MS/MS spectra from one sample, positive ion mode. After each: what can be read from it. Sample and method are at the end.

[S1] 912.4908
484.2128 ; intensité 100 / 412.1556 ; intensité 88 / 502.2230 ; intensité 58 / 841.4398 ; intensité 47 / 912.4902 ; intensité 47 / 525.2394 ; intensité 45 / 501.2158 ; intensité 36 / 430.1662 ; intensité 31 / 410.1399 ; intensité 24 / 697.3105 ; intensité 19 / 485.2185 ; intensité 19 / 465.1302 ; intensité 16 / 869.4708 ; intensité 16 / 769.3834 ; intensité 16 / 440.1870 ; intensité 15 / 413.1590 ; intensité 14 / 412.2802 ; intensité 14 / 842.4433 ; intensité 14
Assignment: Formula: undetermined. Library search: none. Elutes at 662 s.

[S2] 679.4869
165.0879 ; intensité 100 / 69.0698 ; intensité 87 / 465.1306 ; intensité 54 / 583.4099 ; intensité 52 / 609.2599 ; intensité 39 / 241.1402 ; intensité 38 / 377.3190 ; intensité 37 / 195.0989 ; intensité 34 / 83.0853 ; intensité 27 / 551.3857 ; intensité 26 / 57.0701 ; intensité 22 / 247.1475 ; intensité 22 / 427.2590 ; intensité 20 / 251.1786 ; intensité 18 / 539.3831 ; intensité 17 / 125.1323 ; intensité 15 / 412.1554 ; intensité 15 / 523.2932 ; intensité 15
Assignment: By mass alone: 125.1323 C9H17+, 83.0853 C6H11+, 69.0698 C5H9+, 57.0701 C4H9+. Formula: undetermined. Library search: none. Elutes at 659 s.

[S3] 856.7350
95.0852 ; intensité 100 (C7H11+) / 81.0697 ; intensité 99 (C6H9+) / 109.1010 ; intensité 78 (C8H13+) / 279.2310 ; intensité 71 (C18H31O2+) / 67.0542 ; intensité 70 (C5H7+) / 123.1165 ; intensité 49 (C9H15+) / 137.1322 ; intensité 24 (C10H17+) / 83.0853 ; intensité 18 (C6H11+) / 121.1008 ; intensité 14 (C9H13+) / 93.0699 ; intensité 13 (C7H9+) / 107.0851 ; intensité 13 (C8H11+) / 69.0698 ; intensité 13 (C5H9+) / 97.1008 ; intensité 12 (C7H13+) / 187.1474 ; intensité 11 (C14H19+) / 261.2207 ; intensité 11 (C18H29O+) / 135.1164 ; intensité 11 (C10H15+) / 119.0851 ; intensité 11 (C9H11+) / 243.2101 ; intensité 11 (C18H27+)
Assignment: Best ion formula, uncertain: C54H98NO6+. Elutes at 658 s.

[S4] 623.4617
623.4617 ; intensité 100 (C38H64NaO5+ precursor) / 469.3998 ; intensité 26 (C30H54NaO2+) / 177.0517 ; intensité 12 (C8H10NaO3+) / 470.4027 ; intensité 4 / 455.1970 ; intensité 3 / 511.2601 ; intensité 2 / 399.1347 ; intensité 1 / 567.3170 ; intensité 1 / 218.0776 ; intensité 1 / 58.0651 ; intensité 1 / 57.0699 ; intensité 1 / 69.0695 ; intensité 1 / 424.4160 ; intensité 1 / 178.0553 ; intensité 1 / 240.0939 ; intensité 1
Assignment: Best ion formula, uncertain: C38H64NaO5+. Another ion of the same compound would help confirm this. Elutes at 666 s.

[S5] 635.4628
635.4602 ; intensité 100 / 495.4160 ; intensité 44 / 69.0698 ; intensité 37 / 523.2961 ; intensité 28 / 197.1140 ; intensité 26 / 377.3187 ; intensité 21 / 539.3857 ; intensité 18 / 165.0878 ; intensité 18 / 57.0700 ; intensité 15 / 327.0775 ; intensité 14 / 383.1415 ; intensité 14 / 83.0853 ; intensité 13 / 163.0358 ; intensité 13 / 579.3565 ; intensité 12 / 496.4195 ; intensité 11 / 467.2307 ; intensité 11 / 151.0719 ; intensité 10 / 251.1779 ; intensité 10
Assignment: By mass alone: 83.0853 C6H11+, 69.0698 C5H9+, 57.0700 C4H9+. Formula: undetermined. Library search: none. Elutes at 663 s.

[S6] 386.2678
214.1068 ; intensité 100 / 386.2675 ; intensité 62 (C24H36NO3+ precursor) / 368.2572 ; intensité 48 (C24H34NO2+ (loss of H2O)) / 170.1171 ; intensité 46 (C9H16NO2+) / 173.1320 ; intensité 29 (C13H17+) / 196.1328 ; intensité 26 (C11H18NO2+) / 191.1788 ; intensité 13 (C14H23+) / 175.1477 ; intensité 11 (C13H19+) / 196.0964 ; intensité 10 (C10H14NO3+) / 199.1476 ; intensité 9 (C15H19+) / 369.2610 ; intensité 8 / 189.1633 ; intensité 7 (C14H21+) / 182.1171 ; intensité 7 (C10H16NO2+) / 95.0853 ; intensité 6 (C7H11+) / 119.0852 ; intensité 6 (C9H11+) / 215.1098 ; intensité 5 / 311.1873 ; intensité 5 / 247.1664 ; intensité 5
Assignment: Ion C24H36NO3+, likely [M+H]+ of C24H35NO3; structure open. Elutes at 659 s.

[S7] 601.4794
123.0437 ; intensité 100 (C7H7O2+) / 95.0853 ; intensité 93 (C7H11+) / 81.0697 ; intensité 80 (C6H9+) / 109.1009 ; intensité 58 (C8H13+) / 121.1008 ; intensité 51 (C9H13+) / 107.0852 ; intensité 43 (C8H11+) / 135.1166 ; intensité 41 (C10H15+) / 95.0489 ; intensité 38 (C6H7O+) / 93.0697 ; intensité 35 (C7H9+) / 67.0542 ; intensité 33 (C5H7+) / 601.4810 ; intensité 28 (C38H65O5+ precursor) / 119.0853 ; intensité 28 (C9H11+) / 69.0698 ; intensité 28 (C5H9+) / 363.2527 ; intensité 24 (C22H35O4+) / 191.1788 ; intensité 24 (C14H23+) / 97.1012 ; intensité 22 (C7H13+) / 313.2146 ; intensité 20 (C21H29O2+) / 225.1275 ; intensité 19 (C16H17O+)
Assignment: Best ion formula, uncertain: C38H65O5+. Elutes at 664 s.

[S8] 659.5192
659.5195 ; intensité 100 (C39H72NaO6+ precursor) / 321.2391 ; intensité 22 (C18H34NaO3+) / 377.2652 ; intensité 8 (C21H38NaO4+) / 59.0605 ; intensité 8 / 339.2876 ; intensité 7 (C21H39O3+) / 69.9448 ; intensité 4 / 81.0697 ; intensité 4 (C6H9+) / 69.0697 ; intensité 3 (C5H9+) / 322.2416 ; intensité 3 / 69.9407 ; intensité 2 / 83.0853 ; intensité 2 (C6H11+) / 95.0854 ; intensité 2 (C7H11+) / 67.0542 ; intensité 2 (C5H7+) / 107.0849 ; intensité 1 (C8H11+) / 135.1162 ; intensité 1 (C10H15+) / 123.1171 ; intensité 1 (C9H15+) / 109.1011 ; intensité 1 (C8H13+) / 121.1010 ; intensité 1 (C9H13+)
Assignment: Ion C39H72NaO6+, likely [M+Na]+ of C39H72O6; structure open. Elutes at 665 s.
Structure candidates for C39H72O6 [M+Na]+, most likely first: CCCCCCC(O)CC=CCCCCCCCC(=O)OCCCOC(=O)CCCCCCCC=CCC(O)CCCCCC, p=11% | CCCCCCCCC1OC1CCCCCCCC(=O)OCC(C)OC(=O)CCCCCCCC1OC1CCCCCCCC, p=5% | not listed, p=84%

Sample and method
Sample origin: Alternaria
Acquired on: Q Exactive
This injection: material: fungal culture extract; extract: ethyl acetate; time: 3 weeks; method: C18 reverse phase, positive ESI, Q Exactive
Dataset: Chemical and Genetic Fungal Diversity
